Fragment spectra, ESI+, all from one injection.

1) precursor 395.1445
    185.096 -- 0.118 = C13H13O+
    197.096 -- 0.146 = C14H13O+ loss of C4H10N2O7
    201.091 -- 0.128 = C13H13O2+ loss of C5H10N2O6
    213.091 -- 0.135 = C14H13O2+ loss of C4H10N2O6
    241.086 -- 0.135 = C15H13O3+ loss of C3H10N2O5
    285.114 -- 0.124
    303.091 -- 0.137
    313.112 -- 0.131
    317.110 -- 0.147 = C13H19NO8+•
    331.084 -- 0.159
    331.123 -- 0.312
    335.124 -- 0.122 = C16H19N2O6+ loss of C2H4O2
    341.106 -- 0.121
    349.097 -- 0.247
    349.138 -- 0.281 = C17H21N2O6+ loss of CH2O2
    359.120 -- 0.327
    360.109 -- 0.133 = C18H18NO7+ loss of H2O + NH3
    363.118 -- 0.124 = C17H19N2O7+ loss of CH4O
    377.092 -- 0.211
    377.134 -- 0.839 = C18H21N2O7+ loss of H2O
    378.120 -- 0.176 = C18H20NO8+ loss of NH3
    395.143 -- 1.000 = C18H23N2O8+ (precursor)
What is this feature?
Ion formula probably C18H23N2O8+. A better scan would help confirm this. Estimated probability 0.87. Eluted at 2.3 min.

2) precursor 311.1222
    124.076 -- 0.082 = C7H10NO+ loss of C7H9NO5
    159.080 -- 0.085 = C11H11O+ loss of C3H8N2O5
    161.096 -- 0.089 = C11H13O+ loss of C3H6N2O5
    177.091 -- 0.090 = C11H13O2+ loss of C3H6N2O4
    201.090 -- 0.094 = C13H13O2+ loss of CH6N2O4
    204.102 -- 0.112 = C12H14NO2+ loss of C2H5NO4
    220.097 -- 0.088 = C12H14NO3+ loss of C2H5NO3
    222.113 -- 0.111 = C12H16NO3+ loss of C2H3NO3
    247.107 -- 0.152 = C13H15N2O3+ loss of CH2O2 + H2O
    248.091 -- 0.143 = C13H14NO4+ loss of CH5NO2
    251.103 -- 0.084 = C12H15N2O4+ loss of C2H4O2
    265.120 -- 0.316
    266.102 -- 0.134 = C13H16NO5+ loss of CH3NO
    275.101 -- 0.119
    276.087 -- 0.171 = C14H14NO5+ loss of H2O + NH3
    283.132 -- 0.216
    293.113 -- 0.542 = C14H17N2O5+ loss of H2O
    293.150 -- 0.268
    294.097 -- 0.162 = C14H16NO6+ loss of NH3
    294.134 -- 0.084
    301.143 -- 0.128
    311.124 -- 1.000 = C14H19N2O6+ (precursor)
Annotation?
Likely formula C14H18N2O6 ([M+H]+, ion C14H19N2O6+). A better scan would help confirm this. Estimated probability 0.83. Eluted at 2.3 min.
Possible structures for C14H18N2O6 [M+H]+ (probability): NC(=O)CCC(NC(Cc1ccc(O)cc1)C(=O)O)C(=O)O, p=14%; something else, p=86%

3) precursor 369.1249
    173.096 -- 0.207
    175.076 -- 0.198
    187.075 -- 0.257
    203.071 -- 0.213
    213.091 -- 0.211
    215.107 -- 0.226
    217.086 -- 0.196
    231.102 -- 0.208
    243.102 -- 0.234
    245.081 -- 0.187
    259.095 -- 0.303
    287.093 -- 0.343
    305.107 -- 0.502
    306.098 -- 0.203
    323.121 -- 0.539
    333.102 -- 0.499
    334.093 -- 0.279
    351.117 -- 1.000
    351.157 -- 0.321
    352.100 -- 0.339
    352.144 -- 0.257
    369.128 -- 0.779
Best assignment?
Losses from the precursor: CH2O2 to 323.121. Eluted at 2.3 min.

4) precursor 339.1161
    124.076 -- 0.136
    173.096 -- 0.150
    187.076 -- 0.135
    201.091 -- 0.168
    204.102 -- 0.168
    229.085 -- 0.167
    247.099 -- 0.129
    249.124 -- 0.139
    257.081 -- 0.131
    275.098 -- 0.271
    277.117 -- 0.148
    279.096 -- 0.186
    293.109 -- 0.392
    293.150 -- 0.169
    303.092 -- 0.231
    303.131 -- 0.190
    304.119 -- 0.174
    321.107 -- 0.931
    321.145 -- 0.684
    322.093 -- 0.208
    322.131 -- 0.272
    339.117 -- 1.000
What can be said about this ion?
Losses from the precursor: H2O to 321.107, C2H4O2 to 279.096. Low-mass fragments fit 124.076 C7H10NO+. Eluted at 2.3 min.

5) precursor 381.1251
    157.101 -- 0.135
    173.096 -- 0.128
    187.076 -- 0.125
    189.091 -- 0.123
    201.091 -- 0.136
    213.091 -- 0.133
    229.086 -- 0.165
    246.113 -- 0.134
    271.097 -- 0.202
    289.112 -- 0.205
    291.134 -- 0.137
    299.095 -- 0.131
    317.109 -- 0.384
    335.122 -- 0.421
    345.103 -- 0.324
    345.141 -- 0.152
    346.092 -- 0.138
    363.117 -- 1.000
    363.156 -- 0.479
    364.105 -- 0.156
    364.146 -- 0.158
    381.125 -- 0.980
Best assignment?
Losses from the precursor: CH2O2 + H2O to 317.109. Low-mass fragments fit 157.101 C12H13+. Eluted at 2.3 min.

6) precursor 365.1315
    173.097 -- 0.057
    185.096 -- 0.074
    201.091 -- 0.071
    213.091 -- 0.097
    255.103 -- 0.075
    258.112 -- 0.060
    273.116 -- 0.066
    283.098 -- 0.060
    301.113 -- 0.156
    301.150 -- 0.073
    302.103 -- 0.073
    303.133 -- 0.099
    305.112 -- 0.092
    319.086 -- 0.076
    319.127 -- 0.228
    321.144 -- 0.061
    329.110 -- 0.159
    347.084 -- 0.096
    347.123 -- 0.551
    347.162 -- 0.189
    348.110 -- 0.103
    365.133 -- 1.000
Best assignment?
Ion formula probably C15H22N2NaO7+. Another ion of the same compound would help confirm this. Eluted at 2.3 min.

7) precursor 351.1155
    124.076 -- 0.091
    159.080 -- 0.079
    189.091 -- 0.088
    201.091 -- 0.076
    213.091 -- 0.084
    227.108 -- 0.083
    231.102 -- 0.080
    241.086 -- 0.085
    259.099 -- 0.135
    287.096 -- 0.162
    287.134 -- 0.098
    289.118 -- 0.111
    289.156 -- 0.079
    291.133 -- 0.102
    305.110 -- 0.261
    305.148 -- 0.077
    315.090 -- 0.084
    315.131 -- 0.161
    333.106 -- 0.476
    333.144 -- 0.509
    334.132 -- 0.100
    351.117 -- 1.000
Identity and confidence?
Losses from the precursor: H2O to 333.106, CH2O2 to 305.110. Low-mass fragments fit 124.076 C7H10NO+. Eluted at 2.3 min.

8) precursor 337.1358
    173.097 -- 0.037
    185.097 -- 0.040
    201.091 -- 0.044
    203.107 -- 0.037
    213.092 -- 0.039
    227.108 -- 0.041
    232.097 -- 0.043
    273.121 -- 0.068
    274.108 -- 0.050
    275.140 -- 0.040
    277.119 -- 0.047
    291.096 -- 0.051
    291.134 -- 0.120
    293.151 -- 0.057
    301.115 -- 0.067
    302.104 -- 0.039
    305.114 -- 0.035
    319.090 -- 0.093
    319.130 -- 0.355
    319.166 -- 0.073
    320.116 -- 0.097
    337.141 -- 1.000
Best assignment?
Losses from the precursor: 2 H2O to 301.115. Eluted at 2.3 min.

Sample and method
Source given for the study: environmental samples
Instrument: Q Exactive
Sample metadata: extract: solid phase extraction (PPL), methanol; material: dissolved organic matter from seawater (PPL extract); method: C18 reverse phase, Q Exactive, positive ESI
Study: Lab ETNP 2017 and 2018
Tags: DOM, marine metabolomes
